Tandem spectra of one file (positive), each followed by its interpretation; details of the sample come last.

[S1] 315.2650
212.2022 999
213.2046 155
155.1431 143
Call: Tentatively 2-[3-(decanoylamino)propyl-dimethylazaniumyl]acetate, CCCCCCCCCC(=O)NCCC[N+](C)(C)CC(=O)[O-] (C17H34N2O3, [M+H]+). Confidence 0.54. Retention 306 s.
Possible structures for C17H34N2O3 [M+H]+ (probability): 2-[3-(decanoylamino)propyl-dimethylazaniumyl]acetate, CCCCCCCCCC(=O)NCCC[N+](C)(C)CC(=O)[O-], p=54%; other, p=46%
Assigned peaks: 155.1431 C10H19O+; 212.2022 C13H26NO+

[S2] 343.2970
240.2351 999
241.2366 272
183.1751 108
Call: Ion formula C19H39N2O3+; adduct and structure open. This ion alone may not settle the call. Much of the strong signal is not assigned to this ion. Retention 354 s.

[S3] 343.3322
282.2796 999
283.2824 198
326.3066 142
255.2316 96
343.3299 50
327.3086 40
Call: Likely formula C20H42N2O2 ([M+H]+, ion C20H43N2O2+). Confidence 0.99. Retention 429 s.
Possible structures for C20H42N2O2 [M+H]+ (probability): N-[2-(2-hydroxyethylamino)ethyl]hexadecanamide, CCCCCCCCCCCCCCCC(=O)NCCNCCO, p=30%; CCCCCCCCCCCCCCCC(=O)N(CCN)CCO (in silico), p=9%; other, p=61%
Assigned peaks: 255.2316 C16H31O2+ loss of C4H12N2; 282.2796 C18H36NO+ loss of C2H7NO; 326.3066 C20H40NO2+ loss of NH3; 343.3299 precursor

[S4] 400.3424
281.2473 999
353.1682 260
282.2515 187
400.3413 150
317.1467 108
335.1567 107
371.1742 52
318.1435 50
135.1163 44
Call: Ion formula probably C23H46NO4+. Confidence 0.84. Retention 436 s.
Possible structures for C23H46NO4 [M]+ (probability): 2-[(3S)-3-acetyloxyhexadecanoyl]oxyethyl-trimethylazanium, CCCCCCCCCCCCCC(CC(=O)OCC[N+](C)(C)C)OC(C)=O, p=22%; other, p=78%
Assigned peaks: 135.1163 C10H15+; 281.2473 C18H33O2+; 400.3413 precursor

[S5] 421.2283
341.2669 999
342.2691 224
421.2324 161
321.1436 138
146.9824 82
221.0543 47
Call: [M+Na]+ of C18H38O7S; probably 2-[2-(2-dodecoxyethoxy)ethoxy]ethyl hydrogen sulfate, CCCCCCCCCCCCOCCOCCOCCOS(=O)(=O)O or a near isomer. Confidence 0.73. Retention 469 s.
Possible structures for C18H38O7S [M+Na]+ (probability): 2-[2-(2-dodecoxyethoxy)ethoxy]ethyl hydrogen sulfate, CCCCCCCCCCCCOCCOCCOCCOS(=O)(=O)O, p=73%; other, p=27%
Assigned peaks: 341.2669 C18H38NaO4+ loss of SO3

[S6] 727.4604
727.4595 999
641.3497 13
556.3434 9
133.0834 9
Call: Tentatively CCCCCCCCCc1ccc(OCCOCCOCCOCCOCCOCCOCCOCCOCCOCCOCCO)cc1 or a related isomer (C37H68O12, [M+Na]+). This ion alone may not settle the call. Confidence 0.51. Retention 488 s.
Assigned peaks: 641.3497 C31H54NaO12+ loss of C6H14; 727.4595 precursor

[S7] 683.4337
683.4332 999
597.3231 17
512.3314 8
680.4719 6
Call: Tentatively Dereplicator Identification - 26-deoxylaidlomycin, CCC(=O)OC(C(C)C(=O)O)C(C)C1OC2(CCC(C)(C3CCC(C)(C4OC(C5OC(C)(O)C(C)CC5C)CC4C)O3)O2)CC(O)C1C (C37H62O11, [M+H]+). This scan alone may not settle the call. Confidence 0.59. Retention 489 s.
Possible structures for C37H62O11 [M+H]+ (probability): Dereplicator Identification - 26-deoxylaidlomycin, CCC(=O)OC(C(C)C(=O)O)C(C)C1OC2(CCC(C)(C3CCC(C)(C4OC(C5OC(C)(O)C(C)CC5C)CC4C)O3)O2)CC(O)C1C, p=59%; CCC(=O)OC(C(C)C(=O)O)C(C)C1OC2(CCC1C)CCC(C)(C1CCC(C)(C3OC(C4OC(O)(CO)C(C)CC4C)CC3C)O1)O2 (in silico), p=3%; other, p=38%
Assigned peaks: 597.3231 C31H49O11+ loss of C6H14; 683.4332 precursor

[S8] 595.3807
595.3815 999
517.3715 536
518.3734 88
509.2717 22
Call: Ion formula probably C33H55O9+. This scan alone may not settle the call. Retention 491 s.

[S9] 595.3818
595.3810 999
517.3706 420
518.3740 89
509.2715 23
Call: Ion formula probably C33H55O9+. This scan alone may not settle the call. Retention 492 s.

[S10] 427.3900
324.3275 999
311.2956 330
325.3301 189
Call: Tentatively carboxymethyl-dimethyl-[3-(octadecanoylamino)propyl]azanium, CCCCCCCCCCCCCCCCCC(=O)NCCC[N+](C)(C)CC(=O)[O-] or a related isomer (C25H50N2O3, [M+H]+). Confidence 0.53. Retention 497 s.
Possible structures for C25H50N2O3 [M+H]+ (probability): carboxymethyl-dimethyl-[3-(octadecanoylamino)propyl]azanium, CCCCCCCCCCCCCCCCCC(=O)NCCC[N+](C)(C)CC(=O)[O-], p=53%; other, p=47%
Assigned peaks: 311.2956 C20H39O2+; 324.3275 C21H42NO+

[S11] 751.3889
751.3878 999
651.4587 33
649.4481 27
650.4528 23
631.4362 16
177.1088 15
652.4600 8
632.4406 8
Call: No annotation. Retention 498 s.

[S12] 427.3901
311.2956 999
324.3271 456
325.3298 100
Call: Tentatively carboxymethyl-dimethyl-[3-(octadecanoylamino)propyl]azanium, CCCCCCCCCCCCCCCCCC(=O)NCCC[N+](C)(C)CC(=O)[O-] or a related isomer (C25H50N2O3, [M+H]+). Confidence 0.53. Retention 500 s.
Possible structures for C25H50N2O3 [M+H]+ (probability): carboxymethyl-dimethyl-[3-(octadecanoylamino)propyl]azanium, CCCCCCCCCCCCCCCCCC(=O)NCCC[N+](C)(C)CC(=O)[O-], p=53%; other, p=47%
Assigned peaks: 311.2956 C20H39O2+; 324.3271 C21H42NO+

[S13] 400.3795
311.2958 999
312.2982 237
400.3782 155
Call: Tentatively 2-hydroxyethyl-dimethyl-(2-octadecanoyloxyethyl)azanium, CCCCCCCCCCCCCCCCCC(=O)OCC[N+](C)(C)CCO or a related isomer (C24H50NO3, [M]+). Confidence 0.59. Retention 510 s.
Possible structures for C24H50NO3 [M]+ (probability): 2-hydroxyethyl-dimethyl-(2-octadecanoyloxyethyl)azanium, CCCCCCCCCCCCCCCCCC(=O)OCC[N+](C)(C)CCO, p=59%; other, p=41%
Assigned peaks: 311.2958 C20H39O2+ loss of C4H11NO; 400.3782 precursor

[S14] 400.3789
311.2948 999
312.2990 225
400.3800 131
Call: Tentatively 2-hydroxyethyl-dimethyl-(2-octadecanoyloxyethyl)azanium, CCCCCCCCCCCCCCCCCC(=O)OCC[N+](C)(C)CCO or a related isomer (C24H50NO3, [M]+). Confidence 0.59. Retention 512 s.
Possible structures for C24H50NO3 [M]+ (probability): 2-hydroxyethyl-dimethyl-(2-octadecanoyloxyethyl)azanium, CCCCCCCCCCCCCCCCCC(=O)OCC[N+](C)(C)CCO, p=59%; other, p=41%
Assigned peaks: 311.2948 C20H39O2+ loss of C4H11NO; 400.3800 precursor

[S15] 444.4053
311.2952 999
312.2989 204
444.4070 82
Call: Ion formula probably C26H54NO4+. Confidence 0.68. Retention 526 s.
Possible structures for C26H54NO4 [M]+ (probability): CCCCCCCCCCCCCCCCCC(=O)OCC[N+](C)(C)CCOCCO (in silico), p=11%; other, p=89%
Assigned peaks: 311.2952 C20H39O2+; 444.4070 precursor

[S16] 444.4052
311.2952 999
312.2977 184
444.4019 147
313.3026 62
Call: Ion formula probably C26H54NO4+. Confidence 0.68. Retention 528 s.
Possible structures for C26H54NO4 [M]+ (probability): CCCCCCCCCCCCCCCCCC(=O)OCC[N+](C)(C)CCOCCO (in silico), p=11%; other, p=89%
Assigned peaks: 311.2952 C20H39O2+; 444.4019 precursor

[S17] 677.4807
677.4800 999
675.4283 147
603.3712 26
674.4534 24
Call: Ion formula probably C34H70NaO11+. This ion alone may not settle the call. Retention 547 s.

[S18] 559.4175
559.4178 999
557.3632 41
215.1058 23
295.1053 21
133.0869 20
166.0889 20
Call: Ion formula probably C29H60NaO8+. This scan alone may not settle the call. Retention 592 s.

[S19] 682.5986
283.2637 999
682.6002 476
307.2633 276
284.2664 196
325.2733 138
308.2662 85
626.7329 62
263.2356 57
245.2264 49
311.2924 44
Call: Ion formula probably C41H80NO6+. Confidence 0.58. Retention 620 s.
Assigned peaks: 245.2264 C18H29+; 263.2356 C18H31O+; 283.2637 C18H35O2+; 307.2633 C20H35O2+; 311.2924 C20H39O2+; 325.2733 C20H37O3+; 682.6002 precursor

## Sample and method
Species named by the depositors: Homo sapiens
MS platform: maXis
Preparation in this study: Dust extracts analysed by reversed-phase LC on a Bruker maXis QTOF, positive mode data-dependent MS/MS, m/z 50-2000, 16 min gradient.
Material: child mattress dust
Health: asthma
Dataset: Mattress Dust
Keywords: asthma
MassIVE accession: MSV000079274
